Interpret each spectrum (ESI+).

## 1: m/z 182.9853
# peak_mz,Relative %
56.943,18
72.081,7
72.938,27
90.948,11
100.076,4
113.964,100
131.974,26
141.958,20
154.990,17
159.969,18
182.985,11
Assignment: Reads as inorganic or metal-containing ion. Retention time: 6.4 min.

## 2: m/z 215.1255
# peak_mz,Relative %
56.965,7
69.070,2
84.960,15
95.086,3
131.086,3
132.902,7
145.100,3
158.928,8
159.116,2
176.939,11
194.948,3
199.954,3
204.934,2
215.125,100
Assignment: Reads as inorganic or metal-containing ion. This scan alone may not settle the call. Retention time: 6.4 min.

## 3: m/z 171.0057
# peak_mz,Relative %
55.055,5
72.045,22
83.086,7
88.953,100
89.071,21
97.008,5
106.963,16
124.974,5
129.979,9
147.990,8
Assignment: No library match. No formula scored well. Retention time: 6.4 min.

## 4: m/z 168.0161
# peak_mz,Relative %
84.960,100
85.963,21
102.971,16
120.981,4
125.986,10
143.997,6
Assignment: Reads as inorganic or metal-containing ion. Retention time: 6.5 min.

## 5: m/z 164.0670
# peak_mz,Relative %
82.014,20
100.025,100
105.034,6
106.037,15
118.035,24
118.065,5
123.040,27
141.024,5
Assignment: Likely magnesium adduct ion: MgC6H10N3O+. Retention time: 6.5 min.

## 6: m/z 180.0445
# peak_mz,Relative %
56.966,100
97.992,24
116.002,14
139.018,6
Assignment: Likely calcium adduct ion: CaC6H10N3O+. Retention time: 6.5 min.

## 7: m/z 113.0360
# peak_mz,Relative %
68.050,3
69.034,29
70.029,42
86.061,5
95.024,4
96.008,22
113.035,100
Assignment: Tentatively Uracil, O=c1cc[nH]c(=O)[nH]1 (C4H4N2O2, [M+H]+). Retention time: 6.5 min.
Possible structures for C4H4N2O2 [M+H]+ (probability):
- Uracil, O=c1cc[nH]c(=O)[nH]1 (0.52)
- something else (0.48)
Peak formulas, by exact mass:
- 113.035 C4H5N2O2+ (precursor)
- 96.008 C4H2NO2+ (loss of NH3)
- 95.024 C4H3N2O+ (loss of H2O)
- 70.029 C3H4NO+ (loss of HNCO)

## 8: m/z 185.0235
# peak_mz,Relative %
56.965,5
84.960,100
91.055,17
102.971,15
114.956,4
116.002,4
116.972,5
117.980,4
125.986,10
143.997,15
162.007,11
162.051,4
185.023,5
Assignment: Likely calcium adduct ion: CaC5H9N2O3+. This scan alone may not settle the call. Retention time: 6.5 min.

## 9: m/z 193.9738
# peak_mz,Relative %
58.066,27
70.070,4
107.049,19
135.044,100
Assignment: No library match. No formula scored well. Retention time: 6.6 min.

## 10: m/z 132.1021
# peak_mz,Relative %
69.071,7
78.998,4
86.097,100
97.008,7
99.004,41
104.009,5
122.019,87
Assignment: Likely formula C6H13NO2 ([M+H]+, ion C6H14NO2+). Much of the strong signal is not assigned to this ion. Retention time: 6.7 min.

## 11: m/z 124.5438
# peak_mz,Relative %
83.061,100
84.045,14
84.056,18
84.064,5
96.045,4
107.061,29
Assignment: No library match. No formula scored well. Retention time: 6.7 min.

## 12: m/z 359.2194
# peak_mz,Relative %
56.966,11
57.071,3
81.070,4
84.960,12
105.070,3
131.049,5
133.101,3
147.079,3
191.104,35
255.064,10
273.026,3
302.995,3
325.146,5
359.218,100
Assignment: Best ion formula, uncertain: C20H32NaO4+. Retention time: 6.7 min.
Peak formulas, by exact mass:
- 359.218 C20H32NaO4+ (precursor)
- 191.104 C10H16NaO2+ (loss of C10H16O2)
- 147.079 C8H12NaO+
- 133.101 C10H13+
- 131.049 C9H7O+
- 105.070 C8H9+
- 81.070 C6H9+
- 57.071 C4H9+

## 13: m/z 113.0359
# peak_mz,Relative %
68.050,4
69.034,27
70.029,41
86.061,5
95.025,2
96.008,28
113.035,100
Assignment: Tentatively Uracil, O=c1cc[nH]c(=O)[nH]1 (C4H4N2O2, [M+H]+). Retention time: 6.7 min.
Possible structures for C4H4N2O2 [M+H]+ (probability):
- Uracil, O=c1cc[nH]c(=O)[nH]1 (0.52)
- something else (0.48)
Peak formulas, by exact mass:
- 113.035 C4H5N2O2+ (precursor)
- 96.008 C4H2NO2+ (loss of NH3)
- 95.025 C4H3N2O+ (loss of H2O)
- 70.029 C3H4NO+ (loss of HNCO)

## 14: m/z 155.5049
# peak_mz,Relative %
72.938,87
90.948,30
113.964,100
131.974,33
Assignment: Reads as inorganic or metal-containing ion. Retention time: 6.7 min.

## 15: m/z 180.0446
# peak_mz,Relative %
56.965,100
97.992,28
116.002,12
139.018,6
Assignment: Likely calcium adduct ion: CaC6H10N3O+. Retention time: 6.8 min.

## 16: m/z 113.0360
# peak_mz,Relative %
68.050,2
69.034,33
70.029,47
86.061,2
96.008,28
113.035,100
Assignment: Tentatively Uracil, O=c1cc[nH]c(=O)[nH]1 (C4H4N2O2, [M+H]+). Retention time: 6.9 min.
Possible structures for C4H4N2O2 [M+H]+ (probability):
- Uracil, O=c1cc[nH]c(=O)[nH]1 (0.52)
- something else (0.48)
Peak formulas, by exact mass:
- 113.035 C4H5N2O2+ (precursor)
- 96.008 C4H2NO2+ (loss of NH3)
- 70.029 C3H4NO+ (loss of HNCO)

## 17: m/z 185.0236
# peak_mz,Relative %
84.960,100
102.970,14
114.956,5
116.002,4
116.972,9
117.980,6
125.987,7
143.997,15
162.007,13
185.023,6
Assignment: Likely calcium adduct ion: CaC5H9N2O3+. Retention time: 6.9 min.

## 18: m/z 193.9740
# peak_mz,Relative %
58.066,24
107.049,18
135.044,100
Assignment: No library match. No formula scored well. Retention time: 6.9 min.

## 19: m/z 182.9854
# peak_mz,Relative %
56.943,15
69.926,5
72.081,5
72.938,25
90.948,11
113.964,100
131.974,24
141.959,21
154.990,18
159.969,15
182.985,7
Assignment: Reads as inorganic or metal-containing ion. Retention time: 6.9 min.

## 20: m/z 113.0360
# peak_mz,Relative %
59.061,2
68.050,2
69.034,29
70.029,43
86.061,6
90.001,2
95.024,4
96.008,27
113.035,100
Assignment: Tentatively Uracil, O=c1cc[nH]c(=O)[nH]1 (C4H4N2O2, [M+H]+). Retention time: 7.1 min.
Possible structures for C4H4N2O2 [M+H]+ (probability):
- Uracil, O=c1cc[nH]c(=O)[nH]1 (0.52)
- something else (0.48)
Peak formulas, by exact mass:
- 113.035 C4H5N2O2+ (precursor)
- 96.008 C4H2NO2+ (loss of NH3)
- 95.024 C4H3N2O+ (loss of H2O)
- 70.029 C3H4NO+ (loss of HNCO)

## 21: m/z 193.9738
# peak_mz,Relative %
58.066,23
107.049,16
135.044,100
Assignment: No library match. No formula scored well. Retention time: 7.1 min.

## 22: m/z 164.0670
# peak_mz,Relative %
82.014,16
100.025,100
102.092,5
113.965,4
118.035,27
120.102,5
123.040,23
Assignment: Likely magnesium adduct ion: MgC6H10N3O+. Retention time: 7.2 min.

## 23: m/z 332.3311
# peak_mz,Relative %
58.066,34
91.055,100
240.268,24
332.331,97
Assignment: [M]+ of C23H42N; probably Benzyl-dimethyl-tetradecylammonium, CCCCCCCCCCCCCC[N+](C)(C)Cc1ccccc1 or a near isomer. Class: Benzene and substituted derivatives. Retention time: 7.2 min.
Possible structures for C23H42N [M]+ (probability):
- Benzyl-dimethyl-tetradecylammonium, CCCCCCCCCCCCCC[N+](C)(C)Cc1ccccc1 (0.80)
- something else (0.20)
Peak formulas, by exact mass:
- 332.331 C23H42N+ (precursor)
- 240.268 C16H34N+ (loss of C7H8)
- 91.055 C7H7+
- 58.066 C3H8N+

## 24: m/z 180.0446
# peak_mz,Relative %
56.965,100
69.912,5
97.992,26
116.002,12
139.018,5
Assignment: Likely calcium adduct ion: CaC6H10N3O+. Retention time: 7.2 min.

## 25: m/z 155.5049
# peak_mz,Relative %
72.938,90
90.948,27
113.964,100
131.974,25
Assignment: Reads as inorganic or metal-containing ion. Retention time: 7.2 min.

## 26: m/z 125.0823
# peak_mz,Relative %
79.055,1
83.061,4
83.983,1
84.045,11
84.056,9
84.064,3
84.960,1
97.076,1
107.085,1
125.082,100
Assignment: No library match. No formula scored well. By mass alone: 97.076 C5H9N2+, 84.056 C3H6N3+, 84.045 C4H6NO+, 83.061 C4H7N2+, 79.055 C6H7+. Retention time: 7.2 min.

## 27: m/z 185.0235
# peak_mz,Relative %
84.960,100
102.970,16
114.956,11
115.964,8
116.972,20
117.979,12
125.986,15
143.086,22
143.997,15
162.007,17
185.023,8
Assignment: Reads as inorganic or metal-containing ion. Retention time: 7.2 min.

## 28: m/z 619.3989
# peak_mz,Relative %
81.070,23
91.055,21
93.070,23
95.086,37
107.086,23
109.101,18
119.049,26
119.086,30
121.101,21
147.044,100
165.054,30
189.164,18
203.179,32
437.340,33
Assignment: Tentatively 3-O-cis-Coumaroylmaslinic acid, CC1(C)CCC2(C(=O)O)CCC3(C)C(=CCC4C5(C)CC(O)C(OC(=O)C=Cc6ccc(O)cc6)C(C)(C)C5CCC43C)C2C1 or a related isomer (C39H54O6, [M+H]+). Class: Prenol lipids. Retention time: 7.3 min.
Possible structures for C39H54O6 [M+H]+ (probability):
- 3-O-cis-Coumaroylmaslinic acid, CC1(C)CCC2(C(=O)O)CCC3(C)C(=CCC4C5(C)CC(O)C(OC(=O)C=Cc6ccc(O)cc6)C(C)(C)C5CCC43C)C2C1 (0.12)
- CC1CCC2(C(=O)O)CCC3(C)C(=CCC4C5(C)CC(O)C(OC(=O)C=Cc6ccc(O)cc6)C(C)(C)C5CCC43C)C2C1C (0.07)
- coumaroylhederagenin, CC1(C)CCC2(C(=O)O)CCC3(C)C(=CCC4C5(C)CCC(O)C(C)(COC(=O)C=Cc6ccc(O)cc6)C5CCC43C)C2C1 (0.03)
- something else (0.78)
Peak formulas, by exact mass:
- 437.340 C30H45O2+ (loss of C9H10O4)
- 203.179 C15H23+
- 189.164 C14H21+
- 165.054 C9H9O3+
- 147.044 C9H7O2+
- 121.101 C9H13+
- 119.086 C9H11+
- 119.049 C8H7O+
- 109.101 C8H13+
- 107.086 C8H11+
- 95.086 C7H11+
- 93.070 C7H9+
- 91.055 C7H7+
- 81.070 C6H9+

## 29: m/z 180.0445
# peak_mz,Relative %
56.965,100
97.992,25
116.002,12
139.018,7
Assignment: Likely calcium adduct ion: CaC6H10N3O+. Retention time: 7.4 min.

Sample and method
Mass spectrometer: Q Exactive Plus
Preparation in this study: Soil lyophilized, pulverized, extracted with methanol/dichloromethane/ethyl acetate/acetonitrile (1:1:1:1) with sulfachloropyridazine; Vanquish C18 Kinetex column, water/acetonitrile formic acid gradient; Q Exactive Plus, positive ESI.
Material: backyard soil
Method: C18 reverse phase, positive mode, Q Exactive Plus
Setting: city: Ladera Ranch
State: CA
Extract: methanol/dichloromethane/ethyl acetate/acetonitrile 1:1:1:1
Dataset: Universtiy of Oklahoma USA soils 2019
